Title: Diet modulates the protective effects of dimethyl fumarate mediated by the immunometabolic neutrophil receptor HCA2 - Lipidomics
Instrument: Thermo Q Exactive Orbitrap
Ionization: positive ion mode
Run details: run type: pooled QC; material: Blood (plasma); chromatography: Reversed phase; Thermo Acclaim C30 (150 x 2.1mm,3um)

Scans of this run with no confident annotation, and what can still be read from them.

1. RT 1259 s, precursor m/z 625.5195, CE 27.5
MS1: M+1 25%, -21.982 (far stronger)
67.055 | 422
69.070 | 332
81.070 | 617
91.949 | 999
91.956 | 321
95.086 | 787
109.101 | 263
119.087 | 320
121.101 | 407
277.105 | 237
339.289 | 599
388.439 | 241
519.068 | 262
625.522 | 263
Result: The ion is C41H69O4+. Class: Glycerolipids. A better scan would help confirm this. Confidence 0.97.
Peak assignments: 625.522 C41H69O4+ precursor; 339.289 C21H39O3+; 121.101 C9H13+; 119.087 C9H11+; 109.101 C8H13+; 95.086 C7H11+; 81.070 C6H9+; 69.070 C5H9+; 67.055 C5H7+

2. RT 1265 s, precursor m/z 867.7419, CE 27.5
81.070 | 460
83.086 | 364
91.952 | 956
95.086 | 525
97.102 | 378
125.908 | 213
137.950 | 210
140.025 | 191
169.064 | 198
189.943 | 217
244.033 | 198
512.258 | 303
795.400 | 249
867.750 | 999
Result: Ion formula probably C54H100NaO6+. A better scan would help confirm this.

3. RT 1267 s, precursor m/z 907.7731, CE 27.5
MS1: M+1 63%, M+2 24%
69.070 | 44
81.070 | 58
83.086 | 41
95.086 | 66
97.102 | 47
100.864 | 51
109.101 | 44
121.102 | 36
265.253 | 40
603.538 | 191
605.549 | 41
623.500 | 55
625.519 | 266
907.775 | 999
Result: Likely formula C57H104O6 ([M+Na]+, ion C57H104NaO6+). Class: Glycerolipids. Confidence 0.93.
Peak assignments: 907.775 C57H104NaO6+ precursor; 623.500 C39H68NaO4+; 121.102 C9H13+; 109.101 C8H13+; 97.102 C7H13+; 95.086 C7H11+; 83.086 C6H11+; 81.070 C6H9+; 69.070 C5H9+

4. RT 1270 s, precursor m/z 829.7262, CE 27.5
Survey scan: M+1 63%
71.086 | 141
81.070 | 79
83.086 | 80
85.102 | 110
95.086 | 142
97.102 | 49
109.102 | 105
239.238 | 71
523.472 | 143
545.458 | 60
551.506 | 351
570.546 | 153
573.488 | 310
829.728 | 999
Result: Ion formula probably C51H98NaO6+.
Peak assignments: 829.728 C51H98NaO6+ precursor; 573.488 C35H66NaO4+; 545.458 C33H62NaO4+; 239.238 C16H31O+; 109.102 C8H13+; 97.102 C7H13+; 95.086 C7H11+; 85.102 C6H13+; 83.086 C6H11+; 81.070 C6H9+; 71.086 C5H11+

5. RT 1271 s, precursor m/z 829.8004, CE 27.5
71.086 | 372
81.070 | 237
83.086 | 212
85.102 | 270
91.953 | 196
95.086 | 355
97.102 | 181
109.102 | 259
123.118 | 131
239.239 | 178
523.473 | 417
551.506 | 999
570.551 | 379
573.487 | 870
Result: Fragments with one fitting formula: 123.118 C9H15+, 109.102 C8H13+, 97.102 C7H13+, 95.086 C7H11+, 85.102 C6H13+, 83.086 C6H11+, 81.070 C6H9+, 71.086 C5H11+. The spectrum may be mixed.

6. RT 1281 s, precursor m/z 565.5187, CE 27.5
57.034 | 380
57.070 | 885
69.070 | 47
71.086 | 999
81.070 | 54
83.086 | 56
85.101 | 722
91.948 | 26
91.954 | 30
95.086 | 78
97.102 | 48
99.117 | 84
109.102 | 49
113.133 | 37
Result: Ion formula probably C36H69O4+. The spectrum may be mixed.
Peak assignments: 109.102 C8H13+; 99.117 C7H15+; 97.102 C7H13+; 95.086 C7H11+; 85.101 C6H13+; 83.086 C6H11+; 81.070 C6H9+; 71.086 C5H11+; 69.070 C5H9+; 57.070 C4H9+; 57.034 C3H5O+

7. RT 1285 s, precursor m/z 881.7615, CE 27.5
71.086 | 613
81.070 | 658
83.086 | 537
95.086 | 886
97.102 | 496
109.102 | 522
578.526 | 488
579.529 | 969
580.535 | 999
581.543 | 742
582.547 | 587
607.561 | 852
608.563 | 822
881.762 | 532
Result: Ion formula probably C57H101O6+. A better scan would help confirm this. The spectrum may be mixed.

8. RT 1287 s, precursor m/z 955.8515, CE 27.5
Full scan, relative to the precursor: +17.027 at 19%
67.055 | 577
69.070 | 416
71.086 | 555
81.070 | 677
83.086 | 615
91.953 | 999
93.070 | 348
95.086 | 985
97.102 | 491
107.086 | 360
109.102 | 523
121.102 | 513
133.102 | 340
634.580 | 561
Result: The ion is C61H112NO6+. Class: Glycerolipids. The selected precursor is its M+1 isotope peak. Confidence 0.95.

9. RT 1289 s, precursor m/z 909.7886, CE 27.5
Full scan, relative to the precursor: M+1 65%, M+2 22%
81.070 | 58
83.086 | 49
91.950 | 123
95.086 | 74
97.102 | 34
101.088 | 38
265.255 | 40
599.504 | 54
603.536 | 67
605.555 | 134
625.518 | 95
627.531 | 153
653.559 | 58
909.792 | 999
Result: Likely formula C57H106O6 ([M+Na]+, ion C57H106NaO6+). Class: Glycerolipids. Confidence 0.77.
Peak assignments: 909.792 C57H106NaO6+ precursor; 627.531 C39H72NaO4+; 625.518 C39H70NaO4+; 605.555 C39H73O4+; 265.255 C18H33O+; 97.102 C7H13+; 95.086 C7H11+; 83.086 C6H11+; 81.070 C6H9+

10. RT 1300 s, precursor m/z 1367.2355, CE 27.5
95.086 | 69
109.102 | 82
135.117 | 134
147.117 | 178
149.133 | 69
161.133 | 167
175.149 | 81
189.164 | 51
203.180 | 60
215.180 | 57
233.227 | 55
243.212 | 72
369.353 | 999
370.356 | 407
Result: Probably CE 20:3, C47H78O2, as [2M+NH4]+. This ion alone may not settle the call. Confidence 0.79.
Peak assignments: 369.353 C27H45+; 243.212 C18H27+; 233.227 C17H29+; 215.180 C16H23+; 203.180 C15H23+; 189.164 C14H21+; 175.149 C13H19+; 161.133 C12H17+; 149.133 C11H17+; 147.117 C11H15+; 135.117 C10H15+; 109.102 C8H13+; 95.086 C7H11+

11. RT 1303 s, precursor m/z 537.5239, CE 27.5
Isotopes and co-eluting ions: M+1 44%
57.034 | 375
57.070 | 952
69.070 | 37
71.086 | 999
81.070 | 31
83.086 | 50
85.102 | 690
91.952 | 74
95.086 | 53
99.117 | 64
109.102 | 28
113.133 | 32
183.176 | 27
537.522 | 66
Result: Ion formula probably C35H69O3+. Confidence 0.60.
Peak assignments: 537.522 C35H69O3+ precursor; 99.117 C7H15+; 95.086 C7H11+; 85.102 C6H13+; 83.086 C6H11+; 71.086 C5H11+; 57.070 C4H9+; 57.034 C3H5O+

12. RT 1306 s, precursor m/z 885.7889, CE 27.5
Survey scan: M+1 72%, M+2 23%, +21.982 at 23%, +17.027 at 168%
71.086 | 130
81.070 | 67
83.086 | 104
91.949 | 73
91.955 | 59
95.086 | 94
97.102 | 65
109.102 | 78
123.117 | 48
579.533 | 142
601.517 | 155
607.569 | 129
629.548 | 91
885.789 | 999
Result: Ion formula probably C55H106NaO6+.
Peak assignments: 885.789 C55H106NaO6+ precursor; 629.548 C39H74NaO4+; 601.517 C37H70NaO4+; 123.117 C9H15+; 109.102 C8H13+; 97.102 C7H13+; 95.086 C7H11+; 83.086 C6H11+; 81.070 C6H9+; 71.086 C5H11+

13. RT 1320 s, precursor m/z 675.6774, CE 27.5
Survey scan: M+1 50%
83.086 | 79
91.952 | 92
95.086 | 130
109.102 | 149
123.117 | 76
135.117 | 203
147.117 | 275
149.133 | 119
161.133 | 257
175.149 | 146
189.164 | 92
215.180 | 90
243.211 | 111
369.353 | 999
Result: Candidate ion formulas, none certain: C44H87N2O2+, score 0.49; C49H87+, score 0.47. Fragments with one fitting formula: 161.133 C12H17+, 149.133 C11H17+, 147.117 C11H15+, 135.117 C10H15+, 123.117 C9H15+, 109.102 C8H13+, 95.086 C7H11+, 83.086 C6H11+.

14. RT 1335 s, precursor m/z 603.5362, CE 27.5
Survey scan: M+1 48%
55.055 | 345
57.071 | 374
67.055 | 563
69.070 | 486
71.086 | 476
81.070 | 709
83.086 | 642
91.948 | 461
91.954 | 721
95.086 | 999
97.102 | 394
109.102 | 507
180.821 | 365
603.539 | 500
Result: Likely formula C39H72O5 ([M+H-H2O]+, ion C39H71O4+). Confidence 0.78.
Peak assignments: 603.539 C39H71O4+ precursor; 109.102 C8H13+; 97.102 C7H13+; 95.086 C7H11+; 83.086 C6H11+; 81.070 C6H9+; 71.086 C5H11+; 69.070 C5H9+; 67.055 C5H7+; 57.071 C4H9+; 55.055 C4H7+

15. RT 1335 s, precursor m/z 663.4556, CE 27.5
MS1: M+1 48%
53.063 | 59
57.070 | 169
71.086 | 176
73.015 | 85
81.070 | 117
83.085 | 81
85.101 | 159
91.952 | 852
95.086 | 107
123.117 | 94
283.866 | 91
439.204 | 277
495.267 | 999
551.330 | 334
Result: Likely Tris(2,4-di-tert-butylphenyl)phosphate, CC(C)(C)c1ccc(OP(=O)(Oc2ccc(C(C)(C)C)cc2C(C)(C)C)Oc2ccc(C(C)(C)C)cc2C(C)(C)C)c(C(C)(C)C)c1 or a close isomer (C42H63O4P, [M+H]+). Confidence 0.83.
Possible structures for C42H63O4P [M+H]+ (probability): Tris(2,4-di-tert-butylphenyl)phosphate, CC(C)(C)c1ccc(OP(=O)(Oc2ccc(C(C)(C)C)cc2C(C)(C)C)Oc2ccc(C(C)(C)C)cc2C(C)(C)C)c(C(C)(C)C)c1: 36%; tris(3,5-ditert-butylphenyl) phosphate, CC(C)(C)c1cc(OP(=O)(Oc2cc(C(C)(C)C)cc(C(C)(C)C)c2)Oc2cc(C(C)(C)C)cc(C(C)(C)C)c2)cc(C(C)(C)C)c1: 4%; something else: 60%
Peak assignments: 551.330 C34H48O4P+; 495.267 C30H40O4P+; 439.204 C26H32O4P+; 123.117 C9H15+; 95.086 C7H11+; 85.101 C6H13+; 83.085 C6H11+; 81.070 C6H9+; 71.086 C5H11+; 57.070 C4H9+

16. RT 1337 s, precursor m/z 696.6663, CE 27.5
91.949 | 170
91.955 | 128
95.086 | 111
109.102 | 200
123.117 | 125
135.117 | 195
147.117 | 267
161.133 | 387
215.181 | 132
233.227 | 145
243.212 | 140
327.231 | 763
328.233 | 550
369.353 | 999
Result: Tentatively the lipid CE 20:1 (C47H82O2, [M+NH4]+). Confidence 0.50. The spectrum may be mixed.
Peak assignments: 369.353 C27H45+; 243.212 C18H27+; 233.227 C17H29+; 215.181 C16H23+; 161.133 C12H17+; 147.117 C11H15+; 135.117 C10H15+; 123.117 C9H15+; 109.102 C8H13+; 95.086 C7H11+

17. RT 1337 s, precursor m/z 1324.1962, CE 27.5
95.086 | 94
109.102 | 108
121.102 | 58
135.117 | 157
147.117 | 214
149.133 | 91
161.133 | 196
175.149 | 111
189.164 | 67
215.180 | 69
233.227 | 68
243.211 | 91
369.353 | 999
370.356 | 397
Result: Fragments with one fitting formula: 161.133 C12H17+, 149.133 C11H17+, 147.117 C11H15+, 135.117 C10H15+, 121.102 C9H13+, 109.102 C8H13+, 95.086 C7H11+. The spectrum may be mixed.

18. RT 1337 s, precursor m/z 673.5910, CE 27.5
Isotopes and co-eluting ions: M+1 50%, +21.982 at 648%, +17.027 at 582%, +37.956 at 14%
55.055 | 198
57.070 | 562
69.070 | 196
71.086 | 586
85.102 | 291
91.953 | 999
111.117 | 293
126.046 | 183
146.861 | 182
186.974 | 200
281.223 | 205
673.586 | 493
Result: Ion formula probably C47H77O2+. This ion alone may not settle the call. Confidence 0.56.
Peak assignments: 126.046 C10H6+•; 111.117 C8H15+; 85.102 C6H13+; 71.086 C5H11+; 69.070 C5H9+; 57.070 C4H9+; 55.055 C4H7+

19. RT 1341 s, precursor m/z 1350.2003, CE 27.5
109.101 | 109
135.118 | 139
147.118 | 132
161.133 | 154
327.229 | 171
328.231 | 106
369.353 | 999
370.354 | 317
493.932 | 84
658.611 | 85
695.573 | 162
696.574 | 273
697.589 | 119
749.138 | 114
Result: Tentatively the lipid CE 20:3 (C47H78O2, [2M+H]+). This ion alone may not settle the call. Confidence 0.59. The spectrum may be mixed.
Peak assignments: 369.353 C27H45+; 161.133 C12H17+; 147.118 C11H15+; 135.118 C10H15+; 109.101 C8H13+

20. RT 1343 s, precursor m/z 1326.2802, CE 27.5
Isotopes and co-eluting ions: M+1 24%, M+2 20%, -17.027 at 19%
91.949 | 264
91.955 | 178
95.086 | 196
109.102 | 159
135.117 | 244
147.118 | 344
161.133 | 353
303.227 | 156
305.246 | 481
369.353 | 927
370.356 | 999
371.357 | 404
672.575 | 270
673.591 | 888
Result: Fragments with one fitting formula: 161.133 C12H17+, 147.118 C11H15+, 135.117 C10H15+, 109.102 C8H13+, 95.086 C7H11+.

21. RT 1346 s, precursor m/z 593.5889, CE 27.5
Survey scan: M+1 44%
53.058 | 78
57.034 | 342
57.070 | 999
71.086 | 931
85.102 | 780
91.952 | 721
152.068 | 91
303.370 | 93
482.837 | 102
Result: Candidate ion formulas, none certain: C39H77O3+, score 0.50. Top candidate: [M+H]+ of C39H76O3. If C39H77O3+: main product ions: 85.102 C6H13+, 71.086 C5H11+, 57.070 C4H9+, 57.034 C3H5O+.

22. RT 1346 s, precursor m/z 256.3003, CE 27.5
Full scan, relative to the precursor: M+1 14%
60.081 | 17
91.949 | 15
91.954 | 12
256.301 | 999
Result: Likely Trimethyltetradecylammonium, CCCCCCCCCCCCCC[N+](C)(C)C or a close isomer (C17H38N, [M]+).

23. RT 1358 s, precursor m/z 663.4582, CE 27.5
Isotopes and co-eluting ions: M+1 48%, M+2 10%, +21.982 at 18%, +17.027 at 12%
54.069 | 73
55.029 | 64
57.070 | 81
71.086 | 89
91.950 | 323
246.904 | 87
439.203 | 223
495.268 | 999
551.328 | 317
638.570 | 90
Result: Likely Tris(2,4-di-tert-butylphenyl)phosphate, CC(C)(C)c1ccc(OP(=O)(Oc2ccc(C(C)(C)C)cc2C(C)(C)C)Oc2ccc(C(C)(C)C)cc2C(C)(C)C)c(C(C)(C)C)c1 or a close isomer (C42H63O4P, [M+H]+). Confidence 0.85.
Possible structures for C42H63O4P [M+H]+ (probability): Tris(2,4-di-tert-butylphenyl)phosphate, CC(C)(C)c1ccc(OP(=O)(Oc2ccc(C(C)(C)C)cc2C(C)(C)C)Oc2ccc(C(C)(C)C)cc2C(C)(C)C)c(C(C)(C)C)c1: 37%; tris(3,5-ditert-butylphenyl) phosphate, CC(C)(C)c1cc(OP(=O)(Oc2cc(C(C)(C)C)cc(C(C)(C)C)c2)Oc2cc(C(C)(C)C)cc(C(C)(C)C)c2)cc(C(C)(C)C)c1: 4%; something else: 59%
Peak assignments: 551.328 C34H48O4P+; 495.268 C30H40O4P+; 439.203 C26H32O4P+; 71.086 C5H11+; 57.070 C4H9+

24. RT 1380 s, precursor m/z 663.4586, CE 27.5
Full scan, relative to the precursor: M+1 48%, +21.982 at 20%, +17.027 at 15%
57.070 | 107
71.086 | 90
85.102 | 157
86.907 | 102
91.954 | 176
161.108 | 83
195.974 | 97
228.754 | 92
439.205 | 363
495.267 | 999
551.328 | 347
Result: Likely Tris(2,4-di-tert-butylphenyl)phosphate, CC(C)(C)c1ccc(OP(=O)(Oc2ccc(C(C)(C)C)cc2C(C)(C)C)Oc2ccc(C(C)(C)C)cc2C(C)(C)C)c(C(C)(C)C)c1 or a close isomer (C42H63O4P, [M+H]+). Confidence 0.84.
Possible structures for C42H63O4P [M+H]+ (probability): Tris(2,4-di-tert-butylphenyl)phosphate, CC(C)(C)c1ccc(OP(=O)(Oc2ccc(C(C)(C)C)cc2C(C)(C)C)Oc2ccc(C(C)(C)C)cc2C(C)(C)C)c(C(C)(C)C)c1: 37%; tris(3,5-ditert-butylphenyl) phosphate, CC(C)(C)c1cc(OP(=O)(Oc2cc(C(C)(C)C)cc(C(C)(C)C)c2)Oc2cc(C(C)(C)C)cc(C(C)(C)C)c2)cc(C(C)(C)C)c1: 4%; something else: 59%
Peak assignments: 551.328 C34H48O4P+; 495.267 C30H40O4P+; 439.205 C26H32O4P+; 85.102 C6H13+; 71.086 C5H11+; 57.070 C4H9+

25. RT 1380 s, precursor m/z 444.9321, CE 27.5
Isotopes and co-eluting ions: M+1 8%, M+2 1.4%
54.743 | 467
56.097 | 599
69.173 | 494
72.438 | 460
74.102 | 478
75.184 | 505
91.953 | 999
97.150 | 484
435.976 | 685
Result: Likely inorganic or metal-containing ion. A better scan would help confirm this. Confidence 0.78.

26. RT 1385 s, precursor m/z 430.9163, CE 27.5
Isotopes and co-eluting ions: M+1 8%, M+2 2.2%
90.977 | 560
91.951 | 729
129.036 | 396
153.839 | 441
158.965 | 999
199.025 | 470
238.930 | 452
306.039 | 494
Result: Likely inorganic or metal-containing ion. Confidence 0.65.

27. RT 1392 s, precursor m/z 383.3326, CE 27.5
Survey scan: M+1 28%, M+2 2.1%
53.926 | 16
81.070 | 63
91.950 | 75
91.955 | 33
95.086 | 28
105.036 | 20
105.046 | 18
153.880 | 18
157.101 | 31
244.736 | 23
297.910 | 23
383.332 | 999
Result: Ion formula probably C27H43O+. The call may need more than this one scan.

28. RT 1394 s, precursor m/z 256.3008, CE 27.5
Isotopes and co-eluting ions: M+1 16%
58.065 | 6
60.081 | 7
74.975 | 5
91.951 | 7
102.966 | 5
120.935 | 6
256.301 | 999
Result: Ion formula probably C17H38N+. A better scan would help confirm this.

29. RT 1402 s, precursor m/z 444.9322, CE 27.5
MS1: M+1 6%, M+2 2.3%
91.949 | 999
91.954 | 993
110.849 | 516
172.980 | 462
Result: Likely inorganic or metal-containing ion. Confidence 0.65.
